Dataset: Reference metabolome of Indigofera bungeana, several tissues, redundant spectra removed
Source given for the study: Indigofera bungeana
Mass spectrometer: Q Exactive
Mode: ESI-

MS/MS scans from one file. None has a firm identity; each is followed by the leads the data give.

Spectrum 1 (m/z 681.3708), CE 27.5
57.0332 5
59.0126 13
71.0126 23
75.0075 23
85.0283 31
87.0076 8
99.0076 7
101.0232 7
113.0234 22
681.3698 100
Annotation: Ranked ion formulas (unconfirmed): C33H53N4O11- 0.14. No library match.

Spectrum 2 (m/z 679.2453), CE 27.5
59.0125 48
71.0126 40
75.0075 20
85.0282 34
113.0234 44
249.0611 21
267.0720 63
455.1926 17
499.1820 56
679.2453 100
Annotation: Mass differences fit C6H12O6 to 499.1820. Formula: undetermined. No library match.

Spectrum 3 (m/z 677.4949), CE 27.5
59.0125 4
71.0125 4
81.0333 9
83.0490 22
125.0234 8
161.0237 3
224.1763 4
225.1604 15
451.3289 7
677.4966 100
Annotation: Tentative composition C36H65N6O6-.
Assigned peaks: 81.0333 = C3H3N3-• | 125.0234 = C4H3N3O2-• | 161.0237 = C9H5O3- | 224.1763 = C12H22N3O- | 225.1604 = C12H21N2O2- | 451.3289 = C24H43N4O4- | 677.4966 = C36H65N6O6- precursor

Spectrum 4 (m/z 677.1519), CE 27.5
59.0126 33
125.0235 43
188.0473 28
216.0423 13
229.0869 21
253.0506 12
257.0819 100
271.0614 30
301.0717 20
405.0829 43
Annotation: Tentative composition C34H29O15-.
Assigned peaks: 188.0473 = C11H8O3-• | 216.0423 = C12H8O4-• | 229.0869 = C14H13O3- | 253.0506 = C15H9O4- | 257.0819 = C15H13O4- | 271.0614 = C15H11O5- | 301.0717 = C16H13O6- | 405.0829 = C19H17O10-

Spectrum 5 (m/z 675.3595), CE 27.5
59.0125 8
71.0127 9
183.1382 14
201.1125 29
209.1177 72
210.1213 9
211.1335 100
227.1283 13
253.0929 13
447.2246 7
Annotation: Tentative composition C33H55O14-.
Assigned peaks: 183.1382 = C11H19O2- | 201.1125 = C10H17O4- | 209.1177 = C12H17O3- | 211.1335 = C12H19O3- | 227.1283 = C12H19O4- | 253.0929 = C9H17O8- | 447.2246 = C21H35O10-

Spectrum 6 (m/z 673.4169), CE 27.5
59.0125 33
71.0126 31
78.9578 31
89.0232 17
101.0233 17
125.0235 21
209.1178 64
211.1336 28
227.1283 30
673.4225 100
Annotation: Formula: undetermined. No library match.

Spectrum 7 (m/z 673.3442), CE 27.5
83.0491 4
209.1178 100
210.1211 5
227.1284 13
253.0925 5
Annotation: Likely the lipid MGDG 24:4;O4 (C33H54O14, [M-H]-).
Assigned peaks: 209.1178 = C12H17O3- | 227.1284 = C12H19O4- | 253.0925 = C9H17O8-

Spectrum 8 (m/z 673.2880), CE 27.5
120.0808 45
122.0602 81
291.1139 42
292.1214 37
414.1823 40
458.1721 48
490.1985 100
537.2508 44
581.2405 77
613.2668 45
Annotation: Tentative composition C36H41N4O9-.
Assigned peaks: 122.0602 = C5H6N4-• | 291.1139 = C18H15N2O2- | 292.1214 = C18H16N2O2-• | 414.1823 = C25H24N3O3- | 458.1721 = C26H24N3O5- | 490.1985 = C27H28N3O6- | 581.2405 = C33H33N4O6- loss of C3H8O3 | 613.2668 = C34H37N4O7- loss of C2H4O2

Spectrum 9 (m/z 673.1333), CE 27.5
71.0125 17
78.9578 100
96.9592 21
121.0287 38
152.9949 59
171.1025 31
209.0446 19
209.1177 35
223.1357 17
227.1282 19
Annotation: Small ions: 171.1025 C9H15O3-. Formula: undetermined. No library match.

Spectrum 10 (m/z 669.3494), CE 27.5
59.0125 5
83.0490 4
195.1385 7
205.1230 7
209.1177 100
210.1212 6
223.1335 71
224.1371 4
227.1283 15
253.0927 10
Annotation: Tentative composition C34H53O13-.
Assigned peaks: 195.1385 = C12H19O2- | 205.1230 = C13H17O2- | 209.1177 = C12H17O3- | 223.1335 = C13H19O3- | 227.1283 = C12H19O4- | 253.0927 = C9H17O8-

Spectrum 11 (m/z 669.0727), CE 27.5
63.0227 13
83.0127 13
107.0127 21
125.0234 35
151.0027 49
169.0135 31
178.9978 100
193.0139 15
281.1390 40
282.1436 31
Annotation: Ion C30H21O18-, likely [M-H]- of C30H22O18; structure open.

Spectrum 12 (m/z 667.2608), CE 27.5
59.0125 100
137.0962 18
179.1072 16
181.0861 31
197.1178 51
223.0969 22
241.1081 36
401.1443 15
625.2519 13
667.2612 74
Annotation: Ion C32H43O15-, likely [M-H]- of C32H44O15; structure open.
Assigned peaks: 179.1072 = C11H15O2- | 181.0861 = C10H13O3- | 197.1178 = C11H17O3- | 223.0969 = C12H15O4- | 241.1081 = C12H17O5- | 625.2519 = C30H41O14- loss of C2H2O | 667.2612 = C32H43O15- precursor

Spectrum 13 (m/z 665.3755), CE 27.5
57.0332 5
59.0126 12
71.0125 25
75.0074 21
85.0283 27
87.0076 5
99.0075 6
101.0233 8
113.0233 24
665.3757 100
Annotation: Ranked ion formulas (unconfirmed): C33H53N4O10- 0.10. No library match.

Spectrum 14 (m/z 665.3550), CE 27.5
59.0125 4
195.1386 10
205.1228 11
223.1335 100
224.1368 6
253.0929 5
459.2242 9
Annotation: Tentative composition C35H53O12-.
Assigned peaks: 195.1386 = C12H19O2- | 205.1228 = C13H17O2- | 223.1335 = C13H19O3- | 253.0929 = C9H17O8- | 459.2242 = C22H35O10-

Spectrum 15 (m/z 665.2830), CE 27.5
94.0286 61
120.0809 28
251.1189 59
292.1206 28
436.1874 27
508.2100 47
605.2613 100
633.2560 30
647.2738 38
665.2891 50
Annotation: Mass differences fit H2O to 647.2738, CH4O to 633.2560, C2H4O2 to 605.2613. Formula: undetermined. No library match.
